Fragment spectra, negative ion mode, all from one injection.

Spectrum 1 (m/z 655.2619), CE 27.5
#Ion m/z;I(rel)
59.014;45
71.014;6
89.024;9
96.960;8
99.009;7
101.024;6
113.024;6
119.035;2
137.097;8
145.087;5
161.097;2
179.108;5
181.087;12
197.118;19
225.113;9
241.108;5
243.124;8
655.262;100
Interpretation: Ion formula probably C31H43O15-. Confidence 0.84.

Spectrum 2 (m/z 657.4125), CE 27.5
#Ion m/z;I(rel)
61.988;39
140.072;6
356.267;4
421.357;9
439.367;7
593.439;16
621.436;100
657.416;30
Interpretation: Neutral losses: HCl to 621.436. Low-mass fragments fit 140.072 C7H10NO2-. No confident formula. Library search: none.

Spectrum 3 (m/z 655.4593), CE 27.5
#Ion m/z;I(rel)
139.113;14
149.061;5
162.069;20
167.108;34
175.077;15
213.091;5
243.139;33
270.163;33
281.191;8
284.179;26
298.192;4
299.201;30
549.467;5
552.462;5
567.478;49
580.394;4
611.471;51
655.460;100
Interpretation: Neutral losses: CO2 to 611.471. Low-mass fragments fit 139.113 C9H15O-. No confident formula. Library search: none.

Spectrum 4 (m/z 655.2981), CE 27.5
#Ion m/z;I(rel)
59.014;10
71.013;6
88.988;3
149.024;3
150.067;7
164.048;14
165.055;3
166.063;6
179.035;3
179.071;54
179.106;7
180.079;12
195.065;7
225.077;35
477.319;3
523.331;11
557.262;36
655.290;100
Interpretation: Low-mass fragments fit 71.013 C3H3O2-, 59.014 C2H3O2-. No confident formula. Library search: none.

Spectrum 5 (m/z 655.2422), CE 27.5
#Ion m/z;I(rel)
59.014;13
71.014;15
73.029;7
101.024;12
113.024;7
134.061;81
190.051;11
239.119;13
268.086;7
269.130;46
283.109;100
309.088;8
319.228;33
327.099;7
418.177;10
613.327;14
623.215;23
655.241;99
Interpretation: Neutral losses: CH4O to 623.215. Low-mass fragments fit 101.024 C4H5O3-, 71.014 C3H3O2-, 59.014 C2H3O2-. No confident formula. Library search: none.

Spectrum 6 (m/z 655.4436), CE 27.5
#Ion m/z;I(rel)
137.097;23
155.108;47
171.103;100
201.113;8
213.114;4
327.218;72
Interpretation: Possibly a dimer of the ion at 327.218. Low-mass fragments fit 171.103 C9H15O3-, 155.108 C9H15O2-, 137.097 C9H13O-. Formula candidates: C36H63O10- 0.84; C37H59N4O6- 0.09. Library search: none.

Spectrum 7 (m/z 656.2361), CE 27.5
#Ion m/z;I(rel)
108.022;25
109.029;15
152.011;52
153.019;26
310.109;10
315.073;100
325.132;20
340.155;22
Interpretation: Low-mass fragments fit 109.029 C6H5O2-. Formula candidates: C33H38NO13- 0.28. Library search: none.

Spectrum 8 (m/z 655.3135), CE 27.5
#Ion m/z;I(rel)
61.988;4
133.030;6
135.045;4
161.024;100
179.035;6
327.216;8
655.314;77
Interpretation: Formula candidates: C37H43N4O7- 0.10. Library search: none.

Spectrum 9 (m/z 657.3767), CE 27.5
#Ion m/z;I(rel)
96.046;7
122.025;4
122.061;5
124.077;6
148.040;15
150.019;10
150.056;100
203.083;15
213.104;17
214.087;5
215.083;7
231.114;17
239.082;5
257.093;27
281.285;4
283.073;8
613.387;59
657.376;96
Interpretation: Neutral losses: CO2 to 613.387. Low-mass fragments fit 96.046 C5H6NO-. Formula candidates: C36H53N2O9- 0.13. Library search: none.

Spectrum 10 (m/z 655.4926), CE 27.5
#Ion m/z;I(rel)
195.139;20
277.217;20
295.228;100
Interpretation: Formula candidates: C34H72O9P- 0.54; C41H67O6- 0.36. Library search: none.

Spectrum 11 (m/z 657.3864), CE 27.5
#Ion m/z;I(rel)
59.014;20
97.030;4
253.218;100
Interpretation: Low-mass fragments fit 59.014 C2H3O2-. Formula candidates: C34H57O12- 0.79. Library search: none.

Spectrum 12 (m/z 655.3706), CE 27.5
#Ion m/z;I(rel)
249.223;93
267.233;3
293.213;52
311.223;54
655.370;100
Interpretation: Formula candidates: C34H55O12- 0.78. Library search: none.

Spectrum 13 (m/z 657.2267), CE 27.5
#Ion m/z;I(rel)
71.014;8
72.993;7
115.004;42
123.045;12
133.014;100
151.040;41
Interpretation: Low-mass fragments fit 123.045 C7H7O2-, 115.004 C4H3O4-, 71.014 C3H3O2-. Formula candidates: C26H41O19- 0.40. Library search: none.

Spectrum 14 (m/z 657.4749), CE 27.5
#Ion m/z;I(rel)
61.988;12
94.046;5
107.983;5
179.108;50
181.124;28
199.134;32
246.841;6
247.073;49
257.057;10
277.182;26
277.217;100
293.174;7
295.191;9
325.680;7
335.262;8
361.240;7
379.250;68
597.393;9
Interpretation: Ion formula probably C40H65O7-. Confidence 0.79.

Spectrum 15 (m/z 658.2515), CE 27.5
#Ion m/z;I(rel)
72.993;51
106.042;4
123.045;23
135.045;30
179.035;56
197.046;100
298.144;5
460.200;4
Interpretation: Low-mass fragments fit 123.045 C7H7O2-, 72.993 C2HO3-. No confident formula. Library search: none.

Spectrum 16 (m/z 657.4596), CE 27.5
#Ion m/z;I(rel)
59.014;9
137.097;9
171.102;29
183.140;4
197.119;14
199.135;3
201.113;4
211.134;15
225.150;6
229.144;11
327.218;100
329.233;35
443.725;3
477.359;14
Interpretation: Low-mass fragments fit 59.014 C2H3O2-. Formula candidates: C36H65O10- 0.57. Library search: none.

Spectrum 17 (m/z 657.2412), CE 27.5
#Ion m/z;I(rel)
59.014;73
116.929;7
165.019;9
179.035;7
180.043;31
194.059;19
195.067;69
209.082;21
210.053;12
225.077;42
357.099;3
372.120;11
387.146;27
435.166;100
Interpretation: [M+CH3COO]- of C28H38O14; a weak lead is COc1cc(C=CCO)cc(OC)c1OC(CO)C(O)c1cc(OC)c(OC2OC(CO)C(O)C(O)C2O)c(OC)c1 or something close to it. Confidence 0.52.
Ranked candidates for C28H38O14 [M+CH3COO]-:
COc1cc(C=CCO)cc(OC)c1OC(CO)C(O)c1cc(OC)c(OC2OC(CO)C(O)C(O)C2O)c(OC)c1 0.19
something else 0.81

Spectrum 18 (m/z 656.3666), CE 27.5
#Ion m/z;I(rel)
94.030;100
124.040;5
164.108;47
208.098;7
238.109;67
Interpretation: Low-mass fragments fit 164.108 C10H14NO-, 94.030 C5H4NO-. Formula candidates: C33H54NO12- 0.34. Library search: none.

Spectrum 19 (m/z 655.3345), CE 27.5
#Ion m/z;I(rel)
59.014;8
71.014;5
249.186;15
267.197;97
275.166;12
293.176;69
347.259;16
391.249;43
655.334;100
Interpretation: Ion formula probably C33H51O13-. Confidence 0.63.

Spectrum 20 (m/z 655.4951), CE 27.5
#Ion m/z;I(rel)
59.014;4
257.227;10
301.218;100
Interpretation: Formula candidates: C41H67O6- 0.73. The first would be C41H68O6 as [M-H]-. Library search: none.

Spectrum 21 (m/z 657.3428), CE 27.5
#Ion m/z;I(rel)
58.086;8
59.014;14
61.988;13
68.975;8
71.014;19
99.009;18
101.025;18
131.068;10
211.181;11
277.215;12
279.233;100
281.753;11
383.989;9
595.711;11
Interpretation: Low-mass fragments fit 101.025 C4H5O3-, 99.009 C4H3O3-, 71.014 C3H3O2-. No confident formula. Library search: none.

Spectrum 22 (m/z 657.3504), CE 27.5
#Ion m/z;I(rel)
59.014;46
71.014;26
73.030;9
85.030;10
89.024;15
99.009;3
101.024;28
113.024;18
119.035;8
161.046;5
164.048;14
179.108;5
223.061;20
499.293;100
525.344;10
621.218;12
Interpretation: Ion formula probably C33H53O13-. Confidence 0.51.

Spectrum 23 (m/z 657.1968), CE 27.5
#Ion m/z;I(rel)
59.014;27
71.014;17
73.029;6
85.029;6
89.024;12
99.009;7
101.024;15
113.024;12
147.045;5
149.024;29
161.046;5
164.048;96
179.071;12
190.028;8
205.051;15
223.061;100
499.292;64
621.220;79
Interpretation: Neutral losses: HCl to 621.220. Low-mass fragments fit 101.024 C4H5O3-, 71.014 C3H3O2-, 59.014 C2H3O2-. No confident formula. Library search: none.

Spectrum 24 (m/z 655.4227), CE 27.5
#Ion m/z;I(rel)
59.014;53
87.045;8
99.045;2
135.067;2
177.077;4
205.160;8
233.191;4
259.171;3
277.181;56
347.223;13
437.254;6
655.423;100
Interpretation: [M-H]- of C39H60O8; best candidate, uncertain: CC(C)(C)c1cc(CCC(=O)OCC(CO)(CO)COC(=O)CCc2cc(C(C)(C)C)c(O)c(C(C)(C)C)c2)cc(C(C)(C)C)c1O. Likely class: Benzene and substituted derivatives. Confidence 0.70.
Ranked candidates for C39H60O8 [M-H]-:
CC(C)(C)c1cc(CCC(=O)OCC(CO)(CO)COC(=O)CCc2cc(C(C)(C)C)c(O)c(C(C)(C)C)c2)cc(C(C)(C)C)c1O 0.70
something else 0.30

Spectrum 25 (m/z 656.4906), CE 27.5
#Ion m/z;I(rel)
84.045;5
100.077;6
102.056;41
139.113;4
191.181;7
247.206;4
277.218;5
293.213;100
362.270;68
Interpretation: Low-mass fragments fit 102.056 C4H8NO2-, 100.077 C5H10NO-. Formula candidates: C40H66NO6- 0.69. The first would be C40H67NO6 as [M-H]-. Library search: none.

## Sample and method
Study organism: Coptis chinensis
Mass spectrometer: Q Exactive
Data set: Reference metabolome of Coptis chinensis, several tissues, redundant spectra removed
